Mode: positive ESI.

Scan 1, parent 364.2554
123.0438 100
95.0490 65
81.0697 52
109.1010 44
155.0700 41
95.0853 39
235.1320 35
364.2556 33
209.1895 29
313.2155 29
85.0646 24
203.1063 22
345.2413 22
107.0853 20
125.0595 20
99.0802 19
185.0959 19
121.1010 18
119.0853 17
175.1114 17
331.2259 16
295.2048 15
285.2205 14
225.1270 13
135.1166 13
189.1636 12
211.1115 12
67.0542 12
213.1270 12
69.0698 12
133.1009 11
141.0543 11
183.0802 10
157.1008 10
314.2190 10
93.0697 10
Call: Likely formula C22H34O4 ([M+H]+, ion C22H35O4+). What was isolated is the M+1 isotope of that ion. Estimated probability 0.77. It comes off at 348 s.

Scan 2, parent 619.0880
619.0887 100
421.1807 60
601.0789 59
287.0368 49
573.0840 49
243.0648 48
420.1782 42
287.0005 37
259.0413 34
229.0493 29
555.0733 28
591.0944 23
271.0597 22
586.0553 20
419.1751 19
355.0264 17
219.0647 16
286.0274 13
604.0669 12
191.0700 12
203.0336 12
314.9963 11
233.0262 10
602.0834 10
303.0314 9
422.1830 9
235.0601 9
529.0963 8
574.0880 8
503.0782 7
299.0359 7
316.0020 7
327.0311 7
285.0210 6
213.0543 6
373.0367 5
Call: Losses from the precursor: H2O to 601.0789, CO to 591.0944, CH2O2 to 573.0840, CH2O2 + H2O to 555.0733. It comes off at 349 s.

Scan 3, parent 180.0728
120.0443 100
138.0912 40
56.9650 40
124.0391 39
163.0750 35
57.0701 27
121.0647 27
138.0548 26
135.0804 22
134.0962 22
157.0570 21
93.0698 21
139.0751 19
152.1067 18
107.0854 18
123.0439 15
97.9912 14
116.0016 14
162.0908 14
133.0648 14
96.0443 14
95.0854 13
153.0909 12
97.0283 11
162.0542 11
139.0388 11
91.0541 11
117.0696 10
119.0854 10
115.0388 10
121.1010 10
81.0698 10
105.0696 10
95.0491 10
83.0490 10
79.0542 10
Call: Small ions: 134.0962 C9H12N+, 119.0854 C9H11+, 117.0696 C9H9+, 107.0854 C8H11+, 105.0696 C8H9+, 97.0283 C5H5O2+, 96.0443 C5H6NO+, 83.0490 C5H7O+, 57.0701 C4H9+. It comes off at 349 s.

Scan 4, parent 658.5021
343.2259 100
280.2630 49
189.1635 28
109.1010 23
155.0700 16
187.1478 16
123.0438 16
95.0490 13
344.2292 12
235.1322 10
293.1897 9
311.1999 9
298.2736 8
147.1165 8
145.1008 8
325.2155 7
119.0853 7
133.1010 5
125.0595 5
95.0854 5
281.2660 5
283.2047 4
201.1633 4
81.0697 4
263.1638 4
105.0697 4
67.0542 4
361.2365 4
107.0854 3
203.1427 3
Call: Formula candidates: C40H68NO6+, score 0.87. If C40H68NO6+: fragment formulas: 343.2259 C22H31O3+, 325.2155 C22H29O2+, 311.1999 C21H27O2+, 298.2736 C18H36NO2+, 293.1897 C21H25O+, 283.2047 C20H27O+, 280.2630 C18H34NO+, 263.1638 C16H23O3+, 235.1322 C14H19O3+, 201.1633 C15H21+, 189.1635 C14H21+, 187.1478 C14H19+, 155.0700 C8H11O3+, 147.1165 C11H15+, 145.1008 C11H13+, 133.1010 C10H13+, 125.0595 C7H9O2+, 123.0438 C7H7O2+, 119.0853 C9H11+, 109.1010 C8H13+, 95.0854 C7H11+, 95.0490 C6H7O+, 81.0697 C6H9+. It comes off at 350 s.

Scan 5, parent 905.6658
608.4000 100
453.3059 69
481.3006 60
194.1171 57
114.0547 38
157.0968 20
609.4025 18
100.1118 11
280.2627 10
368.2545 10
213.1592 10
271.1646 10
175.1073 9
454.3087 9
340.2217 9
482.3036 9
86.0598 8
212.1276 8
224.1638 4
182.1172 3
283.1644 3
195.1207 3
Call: Small ions: 157.0968 C7H13N2O2+, 114.0547 C5H8NO2+, 100.1118 C6H14N+, 86.0598 C4H8NO+. It comes off at 350 s.

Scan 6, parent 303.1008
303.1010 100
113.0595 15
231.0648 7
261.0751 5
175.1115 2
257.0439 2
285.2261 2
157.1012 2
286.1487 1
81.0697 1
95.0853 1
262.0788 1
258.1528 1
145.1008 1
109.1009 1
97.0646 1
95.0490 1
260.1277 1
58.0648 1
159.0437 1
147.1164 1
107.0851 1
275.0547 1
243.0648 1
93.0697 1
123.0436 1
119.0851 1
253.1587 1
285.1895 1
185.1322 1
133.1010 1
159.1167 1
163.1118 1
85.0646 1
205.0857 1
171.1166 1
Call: Ion formula C20H15O3+; adduct and structure open. A better scan would help confirm this. It comes off at 351 s.

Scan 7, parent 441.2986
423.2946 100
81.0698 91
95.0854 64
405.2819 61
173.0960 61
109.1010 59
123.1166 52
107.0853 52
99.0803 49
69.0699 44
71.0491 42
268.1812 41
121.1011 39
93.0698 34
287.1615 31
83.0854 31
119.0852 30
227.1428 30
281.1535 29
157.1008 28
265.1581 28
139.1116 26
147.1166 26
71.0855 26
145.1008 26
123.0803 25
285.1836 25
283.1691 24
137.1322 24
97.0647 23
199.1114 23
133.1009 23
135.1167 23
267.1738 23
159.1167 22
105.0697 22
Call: Small ions: 159.1167 C12H15+, 157.1008 C12H13+, 147.1166 C11H15+, 145.1008 C11H13+, 139.1116 C9H15O+, 137.1322 C10H17+, 135.1167 C10H15+, 133.1009 C10H13+, 123.1166 C9H15+, 123.0803 C8H11O+, 119.0852 C9H11+, 109.1010 C8H13+, 107.0853 C8H11+, 105.0697 C8H9+, 99.0803 C6H11O+, 97.0647 C6H9O+, 95.0854 C7H11+, 93.0698 C7H9+, 83.0854 C6H11+, 81.0698 C6H9+, 71.0855 C5H11+, 71.0491 C4H7O+, 69.0699 C5H9+. It comes off at 351 s.

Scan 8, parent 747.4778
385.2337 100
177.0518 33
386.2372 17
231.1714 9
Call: Tentative composition C44H68NaO8+. Estimated probability 0.84. It comes off at 352 s.
Peak formulas, by exact mass: 177.0518: C8H10NaO3+; 231.1714: C14H24NaO+; 385.2337: C22H34NaO4+

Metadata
Sample origin: Alternaria
Acquired on: Q Exactive
Study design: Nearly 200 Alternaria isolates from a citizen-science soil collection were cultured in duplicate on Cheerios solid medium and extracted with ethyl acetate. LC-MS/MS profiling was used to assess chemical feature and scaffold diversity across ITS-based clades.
Extract: ethyl acetate
Time: 3 weeks
Material: fungal culture extract
Method: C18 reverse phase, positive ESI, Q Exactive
Project: Chemical and Genetic Fungal Diversity
Repository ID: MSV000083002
